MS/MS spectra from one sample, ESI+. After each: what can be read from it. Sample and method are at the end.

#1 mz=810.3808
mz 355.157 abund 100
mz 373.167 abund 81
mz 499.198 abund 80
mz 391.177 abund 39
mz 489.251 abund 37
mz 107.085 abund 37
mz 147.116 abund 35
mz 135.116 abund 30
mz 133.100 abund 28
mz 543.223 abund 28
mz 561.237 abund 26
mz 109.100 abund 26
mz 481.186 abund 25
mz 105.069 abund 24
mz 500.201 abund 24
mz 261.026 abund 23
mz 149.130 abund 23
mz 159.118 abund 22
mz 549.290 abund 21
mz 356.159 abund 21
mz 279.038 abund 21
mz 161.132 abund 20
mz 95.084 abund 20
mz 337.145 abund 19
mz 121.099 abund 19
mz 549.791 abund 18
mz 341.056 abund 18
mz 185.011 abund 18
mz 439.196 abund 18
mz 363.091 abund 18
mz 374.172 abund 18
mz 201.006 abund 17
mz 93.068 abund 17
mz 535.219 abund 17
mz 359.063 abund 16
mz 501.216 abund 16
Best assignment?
By mass alone: 159.118 C12H15+, 107.085 C8H11+. RT 245 s.

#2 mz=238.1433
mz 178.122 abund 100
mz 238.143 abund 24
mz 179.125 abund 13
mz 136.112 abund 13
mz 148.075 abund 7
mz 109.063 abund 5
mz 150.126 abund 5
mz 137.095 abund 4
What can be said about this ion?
C13H20NO3+; most likely C13H19NO3 as [M+H]+. No structure assigned. Estimated probability 0.86. RT 259 s.
Fragment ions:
- 238.143: C13H20NO3+ (precursor)
- 178.122: C11H16NO+ (loss of C2H4O2)
- 150.126: C10H16N+ (loss of C3H4O3)
- 148.075: C9H10NO+ (loss of C4H10O2)
- 137.095: C9H13O+
- 136.112: C9H14N+
- 109.063: C7H9O+

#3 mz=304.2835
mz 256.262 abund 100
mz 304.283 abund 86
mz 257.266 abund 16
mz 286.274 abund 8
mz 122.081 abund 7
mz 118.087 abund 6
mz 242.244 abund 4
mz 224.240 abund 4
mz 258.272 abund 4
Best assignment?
Tentatively N,N-bis(2-hydroxyethyl)tridecan-1-amine oxide, CCCCCCCCCCCCC[N+]([O-])(CCO)CCO or a related isomer (C17H37NO3, [M+H]+). Estimated probability 0.69. RT 297 s.
Fragment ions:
- 304.283: C17H38NO3+ (precursor)
- 286.274: C17H36NO2+ (loss of H2O)
- 256.262: C16H34NO+ (loss of CH4O2)
- 122.081: C4H12NO3+
- 118.087: C5H12NO2+
Possible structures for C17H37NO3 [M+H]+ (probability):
- N,N-bis(2-hydroxyethyl)tridecan-1-amine oxide, CCCCCCCCCCCCC[N+]([O-])(CCO)CCO: 0.69
- not listed: 0.31

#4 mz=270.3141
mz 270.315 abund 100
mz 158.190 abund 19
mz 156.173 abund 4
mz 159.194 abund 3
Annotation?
[M]+ of C18H40N, probably Dimethyldioctylammonium, CCCCCCCC[N+](C)(C)CCCCCCCC. Estimated probability 0.83. RT 326 s.
Fragment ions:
- 270.315: C18H40N+ (precursor)
- 158.190: C10H24N+
Possible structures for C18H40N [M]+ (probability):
- Dimethyldioctylammonium, CCCCCCCC[N+](C)(C)CCCCCCCC: 0.83
- not listed: 0.17

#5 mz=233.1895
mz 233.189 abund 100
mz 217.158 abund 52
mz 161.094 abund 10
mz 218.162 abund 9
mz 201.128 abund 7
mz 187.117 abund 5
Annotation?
C16H25O+; most likely C16H24O as [M+H]+. No structure assigned. Estimated probability 0.74. RT 385 s.
Fragment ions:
- 233.189: C16H25O+ (precursor)
- 217.158: C15H21O+ (loss of CH4)

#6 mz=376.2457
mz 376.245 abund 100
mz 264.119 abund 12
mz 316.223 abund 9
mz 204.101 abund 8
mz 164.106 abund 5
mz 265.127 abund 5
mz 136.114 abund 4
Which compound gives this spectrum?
C20H35NNaO4+; most likely C20H35NO4 as [M+Na]+. No structure assigned. Estimated probability 0.72. RT 405 s.
Fragment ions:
- 376.245: C20H35NNaO4+ (precursor)
- 316.223: C18H31NNaO2+ (loss of C2H4O2)
- 264.119: C12H19NNaO4+
- 204.101: C12H14NO2+

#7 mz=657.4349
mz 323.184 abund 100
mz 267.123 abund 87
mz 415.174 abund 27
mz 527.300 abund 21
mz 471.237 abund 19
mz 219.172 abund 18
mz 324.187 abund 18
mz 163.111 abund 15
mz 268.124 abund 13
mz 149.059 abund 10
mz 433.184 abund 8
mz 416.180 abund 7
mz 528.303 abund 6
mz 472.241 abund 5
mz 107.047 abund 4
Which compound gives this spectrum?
Tentatively CC(C)(C)c1cc(CCC(=O)OCC(CO)(CO)COC(=O)CCc2cc(C(C)(C)C)c(O)c(C(C)(C)C)c2)cc(C(C)(C)C)c1O (C39H60O8, [M+H]+). Estimated probability 0.65. RT 440 s.
Fragment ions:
- 527.300: C31H43O7+
- 471.237: C27H35O7+
- 433.184: C23H29O8+
- 415.174: C23H27O7+
- 323.184: C18H27O5+
- 267.123: C14H19O5+
- 163.111: C11H15O+
- 149.059: C9H9O2+
Possible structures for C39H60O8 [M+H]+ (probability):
- CC(C)(C)c1cc(CCC(=O)OCC(CO)(CO)COC(=O)CCc2cc(C(C)(C)C)c(O)c(C(C)(C)C)c2)cc(C(C)(C)C)c1O: 0.65
- CC(C)(C)c1cc(CCC(=O)OCC(C)(COC(=O)CCc2cc(C(C)(C)C)c(O)c(C(C)(C)C)c2)C(O)O)cc(C(C)(C)C)c1O: 0.07
- not listed: 0.28

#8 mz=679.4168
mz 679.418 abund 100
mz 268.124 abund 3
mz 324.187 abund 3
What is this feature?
Best ion formula, uncertain: C39H60NaO8+. A better scan would help confirm this. Estimated probability 0.70. RT 441 s.
Possible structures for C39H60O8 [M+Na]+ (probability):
- CC(C)(C)c1cc(CCC(=O)OCC(CO)(CO)COC(=O)CCc2cc(C(C)(C)C)c(O)c(C(C)(C)C)c2)cc(C(C)(C)C)c1O: 0.14
- not listed: 0.86

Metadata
Organism: Capsicum annuum
MS platform: maXis
Method: maXis QTOF, C18, positive mode
Material: green leaf
Title: 3D Nightshade MaXis
